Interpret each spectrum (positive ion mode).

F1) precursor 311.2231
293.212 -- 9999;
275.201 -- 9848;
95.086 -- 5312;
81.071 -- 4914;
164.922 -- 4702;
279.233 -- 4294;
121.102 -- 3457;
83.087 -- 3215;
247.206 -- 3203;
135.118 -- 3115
The ion is C18H31O4+. The spectrum may be mixed. RT 281 s. CE 25.
Peak formulas, by exact mass: 81.071 = C6H9+; 83.087 = C6H11+; 95.086 = C7H11+; 121.102 = C9H13+ loss of C9H18O4; 135.118 = C10H15+ loss of C8H16O4

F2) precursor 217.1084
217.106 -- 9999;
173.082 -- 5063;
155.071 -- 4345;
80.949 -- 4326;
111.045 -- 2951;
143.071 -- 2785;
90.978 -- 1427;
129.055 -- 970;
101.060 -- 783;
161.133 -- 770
Small ions: 143.071 C7H11O3+, 111.045 C6H7O2+, 101.060 C5H9O2+. No confident formula. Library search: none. RT 279 s. CE 25.

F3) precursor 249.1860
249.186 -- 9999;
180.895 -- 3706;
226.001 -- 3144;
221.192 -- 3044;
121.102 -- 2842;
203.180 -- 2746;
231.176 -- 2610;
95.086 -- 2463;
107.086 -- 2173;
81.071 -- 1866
The ion is C16H25O2+. RT 280 s. CE 25.
Peak formulas, by exact mass: 81.071 = C6H9+ loss of C10H16O2; 95.086 = C7H11+ loss of C9H14O2; 107.086 = C8H11+ loss of C8H14O2; 121.102 = C9H13+ loss of C7H12O2; 221.192 = C15H25O+ loss of CO; 231.176 = C16H23O+ loss of H2O; 249.186 = C16H25O2+ precursor

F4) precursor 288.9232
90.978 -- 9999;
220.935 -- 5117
Likely inorganic or metal-containing ion. This scan alone may not settle the call. RT 283 s. CE 25.

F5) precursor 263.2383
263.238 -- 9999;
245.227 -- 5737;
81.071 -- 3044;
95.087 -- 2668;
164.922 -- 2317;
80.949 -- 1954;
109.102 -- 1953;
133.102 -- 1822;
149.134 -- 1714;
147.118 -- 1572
The ion is C18H31O+. RT 281 s. CE 25.
Peak formulas, by exact mass: 81.071 = C6H9+ loss of C12H22O; 95.087 = C7H11+ loss of C11H20O; 109.102 = C8H13+ loss of C10H18O; 133.102 = C10H13+ loss of C8H18O; 147.118 = C11H15+ loss of C7H16O; 149.134 = C11H17+ loss of C7H14O; 263.238 = C18H31O+ precursor

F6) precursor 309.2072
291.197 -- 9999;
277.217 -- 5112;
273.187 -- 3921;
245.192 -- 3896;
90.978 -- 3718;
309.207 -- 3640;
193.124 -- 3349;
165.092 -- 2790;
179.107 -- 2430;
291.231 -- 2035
The ion is C18H29O4+. RT 280 s. CE 25.
Peak formulas, by exact mass: 165.092 = C10H13O2+ loss of C8H16O2; 179.107 = C11H15O2+ loss of C7H14O2; 193.124 = C12H17O2+ loss of C6H12O2; 245.192 = C17H25O+ loss of CH2O2 + H2O; 273.187 = C18H25O2+ loss of 2 H2O; 309.207 = C18H29O4+ precursor

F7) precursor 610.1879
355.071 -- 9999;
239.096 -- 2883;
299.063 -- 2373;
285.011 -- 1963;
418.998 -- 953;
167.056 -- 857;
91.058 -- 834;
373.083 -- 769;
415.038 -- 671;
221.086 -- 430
Likely siloxane background ion. RT 282 s. CE 25.

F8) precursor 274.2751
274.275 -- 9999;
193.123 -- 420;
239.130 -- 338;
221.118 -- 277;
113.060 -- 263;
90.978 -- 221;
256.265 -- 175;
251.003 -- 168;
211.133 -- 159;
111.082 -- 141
Best ion formula, uncertain: C16H36NO2+. RT 279 s. CE 25.

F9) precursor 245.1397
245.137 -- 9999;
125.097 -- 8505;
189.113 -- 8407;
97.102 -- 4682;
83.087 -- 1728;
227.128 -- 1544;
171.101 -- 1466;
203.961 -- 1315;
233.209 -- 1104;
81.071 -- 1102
Mass differences fit C6H10O5 to 83.087. Small ions: 97.102 C7H13+, 83.087 C6H11+, 81.071 C6H9+. No confident formula. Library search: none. RT 278 s. CE 25.

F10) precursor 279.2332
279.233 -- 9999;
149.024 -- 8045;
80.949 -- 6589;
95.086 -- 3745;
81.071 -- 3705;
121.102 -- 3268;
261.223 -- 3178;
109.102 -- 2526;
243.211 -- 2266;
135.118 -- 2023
The ion is C18H31O2+. Class: Fatty Acyls. The spectrum may be mixed. RT 282 s. CE 25.
Peak formulas, by exact mass: 81.071 = C6H9+ loss of C12H22O2; 95.086 = C7H11+ loss of C11H20O2; 109.102 = C8H13+ loss of C10H18O2; 121.102 = C9H13+ loss of C9H18O2; 135.118 = C10H15+ loss of C8H16O2; 261.223 = C18H29O+ loss of H2O; 279.233 = C18H31O2+ precursor

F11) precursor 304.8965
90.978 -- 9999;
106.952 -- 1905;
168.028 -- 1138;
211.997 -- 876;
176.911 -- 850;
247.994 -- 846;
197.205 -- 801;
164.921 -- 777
Likely inorganic or metal-containing ion. RT 278 s. CE 25.

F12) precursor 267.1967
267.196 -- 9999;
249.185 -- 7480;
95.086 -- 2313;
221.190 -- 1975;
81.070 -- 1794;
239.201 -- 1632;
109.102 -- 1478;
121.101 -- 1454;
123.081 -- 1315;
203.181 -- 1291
Mass differences fit CH2O2 + H2O to 203.181. Small ions: 109.102 C8H13+, 95.086 C7H11+, 81.070 C6H9+. No confident formula. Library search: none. RT 283 s. CE 25.

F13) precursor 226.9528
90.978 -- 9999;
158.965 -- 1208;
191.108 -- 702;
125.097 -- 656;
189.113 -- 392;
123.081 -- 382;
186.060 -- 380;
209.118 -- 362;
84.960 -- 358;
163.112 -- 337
Likely salt cluster ion: C3HO4F3Na3+. The spectrum may be mixed. RT 281 s. CE 25.

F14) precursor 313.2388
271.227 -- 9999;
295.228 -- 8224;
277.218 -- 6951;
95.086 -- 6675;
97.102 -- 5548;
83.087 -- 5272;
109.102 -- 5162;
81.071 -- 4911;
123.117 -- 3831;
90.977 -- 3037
The ion is C18H33O4+. The spectrum may be mixed. RT 281 s. CE 25.
Peak formulas, by exact mass: 81.071 = C6H9+; 83.087 = C6H11+; 95.086 = C7H11+; 97.102 = C7H13+; 109.102 = C8H13+; 123.117 = C9H15+ loss of C9H18O4; 277.218 = C18H29O2+ loss of 2 H2O

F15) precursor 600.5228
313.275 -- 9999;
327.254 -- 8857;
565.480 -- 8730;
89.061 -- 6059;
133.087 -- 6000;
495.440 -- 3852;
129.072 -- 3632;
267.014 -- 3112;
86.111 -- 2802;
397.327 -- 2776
Best ion formula, uncertain: C35H70NO6+. This spectrum alone may not be enough to confirm it. RT 280 s. CE 25.

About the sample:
Source: Mus musculus
Acquired on: Thermo Q Exactive Plus Orbitrap
Sample metadata: time: 16 weeks; material: liver; method: positive mode, reversed phase C18; genotype: LBP overexpression knock-in (LBP KI/KI); treatment: high-fat diet; chromatography: Reversed phase; ACQUITY UPLC CSH C18 (100 x 2.1mm,1.7um)
Study: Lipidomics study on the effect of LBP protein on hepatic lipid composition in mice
